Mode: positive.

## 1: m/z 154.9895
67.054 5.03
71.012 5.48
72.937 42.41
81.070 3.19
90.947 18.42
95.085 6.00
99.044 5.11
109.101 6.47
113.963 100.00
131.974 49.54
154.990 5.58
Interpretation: Reads as inorganic or metal-containing ion. (p = 0.80). Eluted at 6.3 min.

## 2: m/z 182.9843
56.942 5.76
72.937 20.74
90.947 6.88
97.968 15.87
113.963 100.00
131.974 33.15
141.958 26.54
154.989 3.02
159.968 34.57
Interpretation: Reads as inorganic or metal-containing ion. (p = 0.80). Eluted at 6.4 min.

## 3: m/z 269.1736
55.054 10.84 C4H7+
81.069 20.72 C6H9+
83.049 11.49 C5H7O+
93.069 12.05 C7H9+
95.085 29.10 C7H11+
99.044 11.72 C5H7O2+
99.080 9.63 C6H11O+
101.059 77.15 C5H9O2+
105.069 33.74 C8H9+
107.085 82.23 C8H11+
109.064 9.59 C7H9O+
111.080 20.14 C7H11O+
115.122 100.00
121.101 13.07 C9H13+
123.116 41.21 C9H15+
125.095 14.42 C8H13O+
127.075 25.46 C7H11O2+
129.054 51.22 C6H9O3+
131.085 11.05 C10H11+
133.100 23.63 C10H13+
135.116 9.50 C10H15+
139.075 28.61 C8H11O2+
147.116 9.67 C11H15+
157.100 9.65 C12H13+
173.132 35.40 C13H17+
175.111 21.25 C12H15O+
181.121 9.69 C11H17O2+
187.147 10.57 C14H19+
191.142 19.36 C13H19O+
193.121 18.70 C12H17O2+
197.132 51.32 C15H17+
209.152 18.19 C13H21O2+
215.142 52.64 C15H19O+
233.152 97.56 C15H21O2+
251.163 91.02 C15H23O3+
269.173 28.00 C15H25O4+ (precursor)
Interpretation: The ion is C15H25O4+. (p = 1.00). Eluted at 6.4 min.

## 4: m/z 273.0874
57.034 6.39 C3H5O+
88.075 3.16
98.984 5.13 H4O4P+
99.080 3.31
115.054 3.70
117.069 10.72 C9H9+
175.015 42.72 C6H8O4P+
187.015 54.88 C7H8O4P+
215.046 100.00 C9H12O4P+
241.161 4.44
273.087 3.48 C12H18O5P+ (precursor)
Interpretation: Best ion formula, uncertain: C12H18O5P+. (p = 0.78). Eluted at 6.4 min.

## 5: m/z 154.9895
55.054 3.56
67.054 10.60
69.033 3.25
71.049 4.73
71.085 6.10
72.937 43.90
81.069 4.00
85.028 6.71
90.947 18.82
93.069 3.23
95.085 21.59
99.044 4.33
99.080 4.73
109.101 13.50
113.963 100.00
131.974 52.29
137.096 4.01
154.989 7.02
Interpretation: Reads as inorganic or metal-containing ion. (p = 0.80). Eluted at 6.4 min.

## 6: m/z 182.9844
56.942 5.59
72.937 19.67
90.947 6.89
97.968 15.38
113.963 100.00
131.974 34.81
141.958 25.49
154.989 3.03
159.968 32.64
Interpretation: Reads as inorganic or metal-containing ion. (p = 0.80). Eluted at 6.5 min.

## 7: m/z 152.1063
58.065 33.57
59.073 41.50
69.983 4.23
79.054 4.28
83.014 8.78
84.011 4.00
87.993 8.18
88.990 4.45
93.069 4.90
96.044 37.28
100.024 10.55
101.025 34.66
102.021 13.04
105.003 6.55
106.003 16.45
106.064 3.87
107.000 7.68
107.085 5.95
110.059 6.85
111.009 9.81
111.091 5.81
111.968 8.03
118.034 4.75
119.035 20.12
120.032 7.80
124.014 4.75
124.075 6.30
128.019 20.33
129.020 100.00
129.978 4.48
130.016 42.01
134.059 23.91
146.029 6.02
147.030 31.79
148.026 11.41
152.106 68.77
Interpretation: Best ion formula, uncertain: C9H14NO+. Eluted at 6.5 min.

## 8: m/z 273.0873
57.034 26.66 C3H5O+
59.049 13.17 C3H7O+
81.069 3.20
98.984 4.55 H4O4P+
99.080 33.50 C6H11O+
115.054 3.29
117.069 9.22 C9H9+
175.015 86.33 C6H8O4P+
187.015 48.75 C7H8O4P+
215.046 100.00 C9H12O4P+
241.064 6.04
273.088 10.72 C12H18O5P+ (precursor)
Interpretation: Best ion formula, uncertain: C12H18O5P+. This scan alone may not settle the call. (p = 0.76). Eluted at 6.5 min.

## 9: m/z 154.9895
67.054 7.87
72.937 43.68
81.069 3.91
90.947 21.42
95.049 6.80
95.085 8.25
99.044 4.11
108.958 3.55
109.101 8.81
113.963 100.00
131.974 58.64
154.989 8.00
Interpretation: Reads as inorganic or metal-containing ion. (p = 0.80). Eluted at 6.5 min.

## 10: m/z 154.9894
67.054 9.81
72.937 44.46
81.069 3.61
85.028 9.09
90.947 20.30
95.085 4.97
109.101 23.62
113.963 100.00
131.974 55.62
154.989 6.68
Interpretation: Reads as inorganic or metal-containing ion. (p = 0.80). Eluted at 6.6 min.

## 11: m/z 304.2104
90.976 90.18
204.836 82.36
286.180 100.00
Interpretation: Best ion formula, uncertain: C15H30NO5+. Another ion of the same compound would help confirm this. Eluted at 6.7 min.

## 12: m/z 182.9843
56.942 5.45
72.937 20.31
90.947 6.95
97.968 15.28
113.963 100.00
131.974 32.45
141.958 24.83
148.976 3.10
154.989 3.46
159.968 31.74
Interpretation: Reads as inorganic or metal-containing ion. (p = 0.80). Eluted at 6.7 min.

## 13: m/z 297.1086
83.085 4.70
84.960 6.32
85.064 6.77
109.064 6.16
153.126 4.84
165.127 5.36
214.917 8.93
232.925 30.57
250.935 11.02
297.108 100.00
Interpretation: Best ion formula, uncertain: C13H22KO5+. Another ion of the same compound would help confirm this. Eluted at 6.7 min.

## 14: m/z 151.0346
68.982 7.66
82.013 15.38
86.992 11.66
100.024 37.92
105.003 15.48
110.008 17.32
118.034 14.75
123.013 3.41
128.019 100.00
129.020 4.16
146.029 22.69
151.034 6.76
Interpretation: Probably not a sample metabolite as such: magnesium adduct ion, MgC5H7N2O2+. (p = 0.79). Eluted at 6.7 min.

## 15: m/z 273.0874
98.984 7.48 H4O4P+
107.049 3.97
115.054 6.76 C9H7+
117.069 15.48 C9H9+
175.015 69.43 C6H8O4P+
187.015 73.34 C7H8O4P+
197.035 3.32
205.025 3.96
215.046 100.00 C9H12O4P+
273.087 17.32 C12H18O5P+ (precursor)
Interpretation: Best ion formula, uncertain: C12H18O5P+. (p = 0.78). Eluted at 6.7 min.

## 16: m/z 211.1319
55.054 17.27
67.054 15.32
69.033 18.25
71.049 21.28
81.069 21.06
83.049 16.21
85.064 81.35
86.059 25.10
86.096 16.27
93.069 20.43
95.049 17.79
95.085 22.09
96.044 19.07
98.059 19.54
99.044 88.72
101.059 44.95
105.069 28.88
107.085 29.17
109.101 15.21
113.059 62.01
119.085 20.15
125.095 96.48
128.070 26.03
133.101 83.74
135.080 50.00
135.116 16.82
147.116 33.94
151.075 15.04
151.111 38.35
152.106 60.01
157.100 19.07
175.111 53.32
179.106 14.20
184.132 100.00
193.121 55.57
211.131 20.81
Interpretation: Mass differences fit H2O to 193.121, 2 H2O to 175.111, C2H4O2 to 151.111, CH2O2 + H2O to 147.116. Small ions: 152.106 C9H14NO+, 151.111 C10H15O+, 151.075 C9H11O2+, 147.116 C11H15+, 135.116 C10H15+, 135.080 C9H11O+, 133.101 C10H13+, 125.095 C8H13O+, 119.085 C9H11+, 113.059 C6H9O2+, 109.101 C8H13+, 107.085 C8H11+, 105.069 C8H9+, 101.059 C5H9O2+, 99.044 C5H7O2+, 95.085 C7H11+, 95.049 C6H7O+, 93.069 C7H9+, 86.096 C5H12N+, 85.064 C5H9O+, 83.049 C5H7O+, 81.069 C6H9+, 71.049 C4H7O+, 69.033 C4H5O+, 67.054 C5H7+, 55.054 C4H7+. No formula scored well. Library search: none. Eluted at 6.7 min.

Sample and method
Listed for the study as a whole: environmental samples, Synechococcus
Mass spectrometer: Q Exactive Plus
Preparation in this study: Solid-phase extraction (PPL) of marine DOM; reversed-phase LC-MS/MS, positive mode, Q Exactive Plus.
Material: algal extract
Method: positive mode MS2, Q Exactive Plus
Study: DOM Inter-Laboratory-LCMS-2021-Lab030
Keywords: DOM, Interlab study
Accession: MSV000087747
